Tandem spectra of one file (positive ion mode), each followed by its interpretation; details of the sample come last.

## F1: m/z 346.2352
strong (>30%): 137.0602 [C8H9O2+]
medium (5-30%): 74.0620 86.0979 121.1026 [C9H13+] 122.0361 [C5H4N3O+] 131.0490 [C9H7O+] 132.1027 [C6H14NO2+] 133.0652 [C9H9O+] 138.0651 142.1241 [C8H16NO+] 152.1076 [C9H14NO+] 163.0759 [C10H11O2+] 175.0760 [C11H11O2+] 187.1444 [C9H19N2O2+] 197.1284 [C10H17N2O2+] 215.1398 [C10H19N2O3+] 233.1496 [C10H21N2O4+] 253.0879
weak (<5%): 93.0717 135.0815 [C9H11O+] 169.1343 [C9H17N2O+] 285.1076
Annotation: Ion C16H32N3O5+, likely [M+H]+ of C16H31N3O5; structure open. This scan alone may not settle the call. Confidence 0.74. Observed at 219 s.

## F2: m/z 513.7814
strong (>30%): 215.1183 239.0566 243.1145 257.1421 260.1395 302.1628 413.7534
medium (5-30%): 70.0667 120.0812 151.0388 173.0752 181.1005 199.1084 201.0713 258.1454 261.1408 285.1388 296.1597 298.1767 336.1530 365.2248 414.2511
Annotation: Fragments with one fitting formula: 120.0812 C8H10N+. Observed at 228 s.

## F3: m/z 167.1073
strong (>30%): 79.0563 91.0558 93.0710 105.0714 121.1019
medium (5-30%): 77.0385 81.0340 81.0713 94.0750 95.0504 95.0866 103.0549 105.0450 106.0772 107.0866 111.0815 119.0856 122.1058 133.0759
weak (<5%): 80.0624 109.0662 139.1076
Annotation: Ion formula C10H15O2+; adduct and structure open. Another ion of the same compound would help confirm this. Observed at 242 s.

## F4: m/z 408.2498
strong (>30%): 136.0763 [C8H10NO+]
medium (5-30%): 86.0979 137.0798 249.1606 [C14H21N2O2+] 295.1661 [C15H23N2O4+]
Annotation: Tentatively Tyr-Leu-Ile, CCC(C)C(NC(=O)C(CC(C)C)NC(=O)C(N)Cc1ccc(O)cc1)C(=O)O or a related isomer (C21H33N3O5, [M+H]+). Confidence 0.52. Observed at 229 s.
Candidates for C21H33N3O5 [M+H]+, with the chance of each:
- Tyr-Leu-Leu, CC(C)CC(NC(=O)C(CC(C)C)NC(=O)C(N)Cc1ccc(O)cc1)C(=O)O 4%
- Tyr-Leu-Ile, CCC(C)C(NC(=O)C(CC(C)C)NC(=O)C(N)Cc1ccc(O)cc1)C(=O)O 4%
- Neurotensin 11-13, CCC(C)C(NC(=O)C(N)Cc1ccc(O)cc1)C(=O)NC(CC(C)C)C(=O)O 3%
- Leu-Tyr-Ile, CCC(C)C(NC(=O)C(Cc1ccc(O)cc1)NC(=O)C(N)CC(C)C)C(=O)O 3%
- not listed 86%

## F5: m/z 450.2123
strong (>30%): 119.0499 [C8H7O+] 149.0603 [C9H9O2+] 151.0759 [C9H11O2+] 161.0598 [C10H9O2+] 167.0699 177.0544 179.0714 [C10H11O3+] 180.0791 [C10H12O3+•] 192.0770 205.0862 [C12H13O3+] 209.0799 287.0578
medium (5-30%): 121.0645 [C8H9O+] 131.0513 137.0611 [C8H9O2+] 147.0444 [C9H7O2+] 175.0756 [C11H11O2+] 181.0870 [C10H13O3+] 182.0934 191.0698 330.1122 [C18H18O6+•] 339.1256 [C20H19O5+]
Annotation: Best ion formula, uncertain: C23H32NO8+. Confidence 0.63. Observed at 206 s.

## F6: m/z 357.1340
strong (>30%): 137.0607 [C8H9O2+]
medium (5-30%): 107.0522 122.0367 129.0708 [C10H9+] 131.0481 138.0686 143.0495 [C10H7O+] 151.0386 157.0639 161.0597 [C10H9O2+] 163.0741 164.0833 175.0745 177.0556 [C10H9O3+] 215.0707 [C13H11O3+] 325.1616
weak (<5%): 121.1021 [C9H13+] 187.0767 [C12H11O2+] 205.0688
Annotation: Ion formula C20H21O6+; adduct and structure open. Class: Furanoid lignans. Confidence 0.99. Observed at 253 s.
Candidates, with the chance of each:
- Nortrachelogenin, COc1cc(CC2COC(=O)C2(O)Cc2ccc(O)c(OC)c2)ccc1O as [M+H-H2O]+ 30%
- Acutissimalignan b, COc1cc(C=C2C(=O)OCC2Cc2ccc(O)c(OC)c2)ccc1O as [M+H]+ 6%
- Hydroxymatairesinol, COc1cc(CC2C(=O)OCC2C(O)c2ccc(O)c(OC)c2)ccc1O as [M+H-H2O]+ 5%
- Pluviatolide, COc1cc(CC2C(=O)OCC2Cc2ccc3c(c2)OCO3)ccc1O as [M+H]+ 4%
- not listed 55%

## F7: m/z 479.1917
strong (>30%): 93.0712 [C7H9+] 119.0858 [C9H11+] 121.1024 [C9H13+] 149.0979
medium (5-30%): 105.0725 120.0878 121.0651 [C8H9O+] 131.0476 131.0859 [C10H11+] 135.0776 137.0606 [C8H9O2+] 149.0606 [C9H9O2+] 163.0756 [C10H11O2+] 167.1070 [C10H15O2+] 173.1289 209.0826 [C11H13O4+] 210.0900 [C11H14O4+•] 281.1181 [C18H17O3+] 299.1285 [C18H19O4+] 315.0856 437.2152 479.1880 [C24H31O10+ precursor]
Annotation: Best ion formula, uncertain: C24H31O10+. Confidence 0.80. Observed at 262 s.

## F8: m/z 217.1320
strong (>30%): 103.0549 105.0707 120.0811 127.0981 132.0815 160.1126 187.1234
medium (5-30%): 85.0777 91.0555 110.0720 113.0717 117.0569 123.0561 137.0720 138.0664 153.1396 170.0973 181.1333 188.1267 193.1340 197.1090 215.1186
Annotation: Fragments with one fitting formula: 160.1126 C11H14N+, 153.1396 C9H17N2+, 137.0720 C7H9N2O+, 123.0561 C6H7N2O+, 120.0811 C8H10N+, 113.0717 C5H9N2O+, 105.0707 C8H9+, 91.0555 C7H7+. Observed at 251 s.

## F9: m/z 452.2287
strong (>30%): 149.0599 [C9H9O2+] 161.0602 [C10H9O2+] 163.0760 [C10H11O2+] 167.0704 [C9H11O3+] 181.0867 [C10H13O3+] 189.0916 [C12H13O2+] 207.1020 [C12H15O3+] 209.0817 [C11H13O4+]
medium (5-30%): 107.0505 [C7H7O+] 121.0645 [C8H9O+] 131.0498 [C9H7O+] 137.0593 [C8H9O2+] 161.0967 [C11H13O+] 164.0796 177.0554 [C10H9O3+] 179.0716 [C10H11O3+] 180.0779 [C10H12O3+•] 182.0934 190.0938 191.0704 [C11H11O3+] 192.0790 [C11H12O3+•] 341.1390 [C20H21O5+]
Annotation: Ion C23H34NO8+, likely [M+NH4]+ of C23H30O8; structure open. Confidence 0.71. Observed at 210 s.

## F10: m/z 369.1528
strong (>30%): 185.0418 207.0995 [C10H16NaO3+] 369.1514 [C16H26NaO8+ precursor]
medium (5-30%): 93.0699 [C7H9+] 105.0701 [C8H9+] 111.0817 [C7H11O+] 121.1018 [C9H13+] 139.1128 [C9H15O+] 149.0955 167.1093 208.1045 219.0186 223.0638 237.0273 241.0718 [C11H13O6+]
weak (<5%): 107.0850 122.1042 149.0613 167.0762 201.0108 242.0773 259.0881
Annotation: Tentatively CC(=CCO)CCC=C(C)C(=O)OC1OC(CO)C(O)C(O)C1O or a related isomer (C16H26O8, [M+Na]+). Class: Prenol lipids. Confidence 0.50. Observed at 208 s.

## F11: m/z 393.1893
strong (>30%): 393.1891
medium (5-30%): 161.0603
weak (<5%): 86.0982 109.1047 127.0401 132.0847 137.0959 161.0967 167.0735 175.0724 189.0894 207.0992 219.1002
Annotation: Fragments with one fitting formula: 127.0401 C6H7O3+. Observed at 244 s.

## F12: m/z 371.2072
strong (>30%): 133.1016 [C10H13+] 137.0966 [C9H13O+] 149.1334 [C11H17+] 151.1123 [C10H15O+] 165.1275 [C11H17O+] 191.1442 [C13H19O+] 209.1537 [C13H21O2+]
medium (5-30%): 85.0286 [C4H5O2+] 97.0300 109.0656 [C7H9O+] 109.1016 [C8H13+] 121.1012 [C9H13+] 127.0392 [C6H7O3+] 135.0800 137.0613 145.0497 [C6H9O4+] 149.0964 [C10H13O+] 166.1307 167.0696 173.1326 [C13H17+] 210.1562 341.1029
Annotation: Ion C19H31O7+, likely [M+H]+ of C19H30O7; structure open. Confidence 0.88. Observed at 236 s.

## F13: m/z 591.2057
strong (>30%): 185.0421 [C6H10NaO5+] 201.0373 [C6H10NaO6+] 232.0707 [C11H13NaO4+•] 589.1890 591.2050 [C27H36NaO13+ precursor]
medium (5-30%): 89.0607 [C4H9O2+] 137.0611 [C8H9O2+] 203.0516 211.0944 [C9H16NaO4+] 219.0657 [C12H11O4+] 233.0764 234.0839 235.0967 [C13H15O4+] 273.0848 287.0597 363.1137 [C11H23O13+] 379.1031 381.1339 [C20H22NaO6+] 383.1419 563.1783 [C25H32NaO13+ (C2H4 lost)]
weak (<5%): 120.0843 275.0554 [C14H11O6+]
Annotation: Tentatively Guaiacylglycerol beta-sinapyl ether 7-O-glucoside, COc1cc(C(OC2OC(CO)C(O)C(O)C2O)C(CO)Oc2c(OC)cc(C=CCO)cc2OC)ccc1O or a related isomer (C27H36O13, [M+Na]+). Confidence 0.51. Observed at 235 s.
Candidates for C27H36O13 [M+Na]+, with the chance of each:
- Guaiacylglycerol beta-sinapyl ether 7-O-glucoside, COc1cc(C(OC2OC(CO)C(O)C(O)C2O)C(CO)Oc2c(OC)cc(C=CCO)cc2OC)ccc1O 41%
- Citrusin B, COc1cc(C(O)C(CO)Oc2c(OC)cc(C=CCO)cc2OC)ccc1OC1OC(CO)C(O)C(O)C1O 18%
- COc1cc(C(O)C(COC2OC(CO)C(O)C(O)C2O)Oc2c(OC)cc(CC=CO)cc2OC)ccc1O 6%
- COc1cc(C=CCO)ccc1OC(CO)C(OC1OC(CO)C(O)C(O)C1O)c1cc(OC)c(O)c(OC)c1 4%
- not listed 31%

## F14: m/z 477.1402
strong (>30%): 315.0872 [C17H15O6+]
medium (5-30%): 133.1030 149.0989 151.0765 [C9H11O2+] 167.0746 189.0920 [C12H13O2+] 299.0886 300.0635 [C16H12O6+•] 316.0920 435.2061
Annotation: [M+H]+ of C23H24O11; probably cirsimarin, COc1cc2oc(-c3ccc(OC4OC(CO)C(O)C(O)C4O)cc3)cc(=O)c2c(O)c1OC or a near isomer. Class: Flavonoids. Confidence 0.76. Observed at 259 s.

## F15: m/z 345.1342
strong (>30%): 137.0604 [C8H9O2+]
medium (5-30%): 122.0370 131.0495 [C9H7O+] 133.0657 [C9H9O+] 135.0814 [C9H11O+] 138.0641 151.0744 161.0599 [C10H9O2+] 163.0750 181.0551 221.0605 253.0879 [C16H13O3+ (C3H8O3 lost)] 285.1125 [C17H17O4+ (C2H4O2 lost)] 299.0901
weak (<5%): 103.0554 134.0685 151.0396 [C8H7O3+] 175.0773 187.0763 225.0887 250.0595 311.0978
Annotation: Ion C19H21O6+, likely [M+H]+ of C19H20O6; structure open. Confidence 0.79. Observed at 233 s.

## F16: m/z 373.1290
strong (>30%): 137.0604 [C8H9O2+] 201.0554 [C12H9O3+]
medium (5-30%): 119.0507 145.0649 [C10H9O+] 147.0438 [C9H7O2+] 149.0614 150.0673 [C9H10O2+•] 161.0602 [C10H9O2+] 167.0709 [C9H11O3+] 173.0604 [C11H9O2+] 177.0567 204.0430 [C11H8O4+•] 207.0687 219.0655 [C12H11O4+] 237.0879 265.0856 277.0856 [C18H13O3+ (C2H8O4 lost)] 283.0974 [C17H15O4+ (C3H6O3 lost)] 292.0728 [C18H12O4+•] 293.0789 307.0891 325.1052
Annotation: Ion C20H21O7+, likely [M+H]+ of C20H20O7; structure open. Confidence 0.76. Observed at 214 s.
Candidates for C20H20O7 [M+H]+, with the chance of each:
- COc1cc(C2OC(=O)C3C(c4ccc(O)c(OC)c4)OCC23)ccc1O 13%
- COc1cc(C2OC(c3ccc(O)c(OC)c3)C3C(=O)OCC23)ccc1O 4%
- COc1cc(CC2C(=O)OCC2c2cc(OC)c3c(c2)OCO3)ccc1O 4%
- not listed 79%

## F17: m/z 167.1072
strong (>30%): 91.0558 93.0712 [C7H9+ (C3H6O2 lost)] 105.0713 [C8H9+ (C2H6O2 lost)] 121.1021 [C9H13+ (CH2O2 lost)]
medium (5-30%): 79.0563 81.0713 92.0586 94.0745 95.0868 [C7H11+ (C3H4O2 lost)] 103.0547 [C8H7+ (C2H8O2 lost)] 105.0460 106.0774 111.0814 [C7H11O+ (C3H4O lost)] 119.0855 [C9H11+ (CH4O2 lost)] 122.1071
weak (<5%): 77.0417 81.0345 95.0493 [C6H7O+ (C4H8O lost)] 97.0667 107.0859 [C8H11+ (C2H4O2 lost)] 149.0969
Annotation: Ion C10H15O2+, likely [M+H]+ of C10H14O2; structure open. This scan alone may not settle the call. Confidence 0.81. Observed at 208 s.

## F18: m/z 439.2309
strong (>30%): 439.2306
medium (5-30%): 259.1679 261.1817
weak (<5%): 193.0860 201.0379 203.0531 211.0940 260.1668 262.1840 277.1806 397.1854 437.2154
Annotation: Ion C21H36NaO8+, likely [M+Na]+ of C21H36O8; structure open. Observed at 259 s.

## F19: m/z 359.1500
strong (>30%): 137.0602 [C8H9O2+] 175.0757 [C11H11O2+] 187.0757 [C12H11O2+]
medium (5-30%): 119.0480 138.0641 149.0602 [C9H9O2+] 151.0757 [C9H11O2+] 157.0639 160.0521 [C10H8O2+•] 161.0597 [C10H9O2+] 163.0754 [C10H11O2+] 174.0673 [C11H10O2+•] 188.0793 189.0922 [C12H13O2+] 217.0873 [C13H13O3+] 247.0787 248.0844 265.0857 [C17H13O3+ (C3H10O3 lost)] 270.0889 [C16H14O4+•] 279.1023 [C18H15O3+ (C2H8O3 lost)] 291.0998 311.1288 [C19H19O4+ (CH4O2 lost)]
Annotation: [M+H]+ of C20H22O6; best candidate, uncertain: pinoresinol, COc1cc(C2OCC3C(c4ccc(O)c(OC)c4)OCC23)ccc1O. Confidence 0.56. Observed at 213 s.
Candidates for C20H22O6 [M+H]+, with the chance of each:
- pinoresinol, COc1cc(C2OCC3C(c4ccc(O)c(OC)c4)OCC23)ccc1O 56%
- COc1ccc(C2OCC3C(c4ccc(O)c(OC)c4)OCC23)cc1O 7%
- COc1ccc(C2OCC3C(c4ccc(OC)c(O)c4)OCC23)cc1O 5%
- COc1cc(C2c3cc(O)c(OC)cc3CC3C(O)OCC23)ccc1O 3%
- not listed 29%

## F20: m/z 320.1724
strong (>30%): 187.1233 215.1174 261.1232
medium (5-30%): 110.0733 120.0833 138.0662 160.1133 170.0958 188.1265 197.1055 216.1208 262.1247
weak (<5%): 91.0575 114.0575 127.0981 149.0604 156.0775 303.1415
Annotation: Fragments with one fitting formula: 138.0662 C6H8N3O+. Candidate ion formulas, none certain: C15H22N5O3+ 0.20. Observed at 251 s.

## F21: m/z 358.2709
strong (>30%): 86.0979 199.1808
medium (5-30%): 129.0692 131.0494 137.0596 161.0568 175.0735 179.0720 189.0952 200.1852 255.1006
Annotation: Ion formula C18H36N3O4+; adduct and structure open. This scan alone may not settle the call. Observed at 240 s.

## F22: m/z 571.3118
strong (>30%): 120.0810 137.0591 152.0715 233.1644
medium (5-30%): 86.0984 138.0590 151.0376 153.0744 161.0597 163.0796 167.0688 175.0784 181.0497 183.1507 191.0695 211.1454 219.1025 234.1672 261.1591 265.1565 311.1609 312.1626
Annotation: Fragments with one fitting formula: 152.0715 C8H10NO2+, 120.0810 C8H10N+. Observed at 257 s.

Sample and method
Source given for the study: food metagenome
MS platform: maXis
Study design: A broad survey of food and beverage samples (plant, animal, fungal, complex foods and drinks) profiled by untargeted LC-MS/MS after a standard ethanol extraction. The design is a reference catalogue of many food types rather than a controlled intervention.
This injection: extract: ethanol-water (19:1); food category: food_source_plant; method: C18 reverse phase UHPLC, ESI positive, Bruker maXis impact HD; setting: solid material, frozen; material: Fruit_or_vegetable_smoothie_mixtures_NFS
Study: GFOP - Food - Beverage - Data set 1
